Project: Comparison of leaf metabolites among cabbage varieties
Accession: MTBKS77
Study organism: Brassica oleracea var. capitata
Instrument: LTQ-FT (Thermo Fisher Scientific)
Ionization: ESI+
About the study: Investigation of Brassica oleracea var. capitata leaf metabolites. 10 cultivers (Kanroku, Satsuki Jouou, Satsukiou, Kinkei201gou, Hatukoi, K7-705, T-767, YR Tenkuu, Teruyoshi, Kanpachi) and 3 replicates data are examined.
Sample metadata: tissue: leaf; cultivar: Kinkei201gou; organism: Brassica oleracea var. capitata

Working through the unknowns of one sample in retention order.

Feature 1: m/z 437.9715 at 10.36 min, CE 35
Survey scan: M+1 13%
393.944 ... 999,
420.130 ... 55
Likely inorganic or metal-containing ion. A better scan would help confirm this.

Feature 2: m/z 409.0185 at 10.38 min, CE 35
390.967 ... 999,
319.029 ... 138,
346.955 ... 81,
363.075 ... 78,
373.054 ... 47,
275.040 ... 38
Likely inorganic or metal-containing ion. A better scan would help confirm this.

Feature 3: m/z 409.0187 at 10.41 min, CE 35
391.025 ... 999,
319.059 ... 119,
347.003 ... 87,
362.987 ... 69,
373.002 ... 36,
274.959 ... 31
Likely inorganic or metal-containing ion. A better scan would help confirm this.

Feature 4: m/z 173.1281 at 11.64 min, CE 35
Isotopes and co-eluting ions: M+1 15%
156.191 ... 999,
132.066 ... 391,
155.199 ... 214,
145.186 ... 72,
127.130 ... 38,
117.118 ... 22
Ion formula probably C8H17N2O2+. A better scan would help confirm this. Much of the strong signal is not assigned to this ion.

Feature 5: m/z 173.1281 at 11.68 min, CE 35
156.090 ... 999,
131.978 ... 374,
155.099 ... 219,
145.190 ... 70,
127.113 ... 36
Ion formula probably C8H17N2O2+. A better scan would help confirm this.

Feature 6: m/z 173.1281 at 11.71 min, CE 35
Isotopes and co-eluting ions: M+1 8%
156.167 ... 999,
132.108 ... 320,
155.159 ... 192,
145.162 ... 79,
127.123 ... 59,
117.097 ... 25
Ion formula probably C8H17N2O2+. A better scan would help confirm this. Much of the strong signal is not assigned to this ion.

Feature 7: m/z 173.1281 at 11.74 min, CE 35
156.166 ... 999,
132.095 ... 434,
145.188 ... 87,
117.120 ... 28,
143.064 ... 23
Ion formula probably C8H17N2O2+. A better scan would help confirm this. Much of the strong signal is not assigned to this ion.

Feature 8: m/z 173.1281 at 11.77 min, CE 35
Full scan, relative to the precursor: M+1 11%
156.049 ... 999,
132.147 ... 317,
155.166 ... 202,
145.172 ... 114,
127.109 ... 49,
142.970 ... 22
Ion formula probably C8H17N2O2+. A better scan would help confirm this. Much of the strong signal is not assigned to this ion.

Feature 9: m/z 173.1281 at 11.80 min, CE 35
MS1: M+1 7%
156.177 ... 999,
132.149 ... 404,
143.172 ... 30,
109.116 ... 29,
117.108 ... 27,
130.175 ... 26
Ion formula probably C8H17N2O2+. A better scan would help confirm this. Much of the strong signal is not assigned to this ion.

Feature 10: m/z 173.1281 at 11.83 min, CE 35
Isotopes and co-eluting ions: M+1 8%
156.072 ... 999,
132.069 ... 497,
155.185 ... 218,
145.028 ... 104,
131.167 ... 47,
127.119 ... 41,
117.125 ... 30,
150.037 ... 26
Ion formula probably C8H17N2O2+. A better scan would help confirm this. Much of the strong signal is not assigned to this ion.

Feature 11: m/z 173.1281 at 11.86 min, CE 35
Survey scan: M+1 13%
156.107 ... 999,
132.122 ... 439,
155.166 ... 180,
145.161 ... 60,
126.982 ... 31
Ion formula probably C8H17N2O2+. A better scan would help confirm this. Much of the strong signal is not assigned to this ion.

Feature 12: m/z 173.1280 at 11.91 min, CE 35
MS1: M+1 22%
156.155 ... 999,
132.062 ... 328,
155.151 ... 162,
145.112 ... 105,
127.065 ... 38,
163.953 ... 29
Ion formula probably C8H17N2O2+. A better scan would help confirm this. Much of the strong signal is not assigned to this ion.

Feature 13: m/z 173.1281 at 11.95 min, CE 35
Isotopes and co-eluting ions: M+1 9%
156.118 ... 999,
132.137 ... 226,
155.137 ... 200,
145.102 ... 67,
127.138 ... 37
Composition C8H17N2O2+; not identified further. A better scan would help confirm this. Much of the strong signal is not assigned to this ion.

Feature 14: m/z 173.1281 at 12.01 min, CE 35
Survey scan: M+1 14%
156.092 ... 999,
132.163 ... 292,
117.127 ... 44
Composition C8H17N2O2+; not identified further. A better scan would help confirm this. Much of the strong signal is not assigned to this ion.

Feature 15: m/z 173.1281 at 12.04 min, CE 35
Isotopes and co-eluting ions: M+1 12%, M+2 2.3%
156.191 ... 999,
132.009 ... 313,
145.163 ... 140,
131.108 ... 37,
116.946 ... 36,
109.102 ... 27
Ion formula probably C8H17N2O2+. This ion alone may not settle the call. Much of the strong signal is not assigned to this ion.

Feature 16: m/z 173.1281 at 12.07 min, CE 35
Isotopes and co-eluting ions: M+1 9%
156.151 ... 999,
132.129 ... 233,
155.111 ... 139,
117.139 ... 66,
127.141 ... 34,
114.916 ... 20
Ion formula probably C8H17N2O2+. This ion alone may not settle the call. Much of the strong signal is not assigned to this ion.
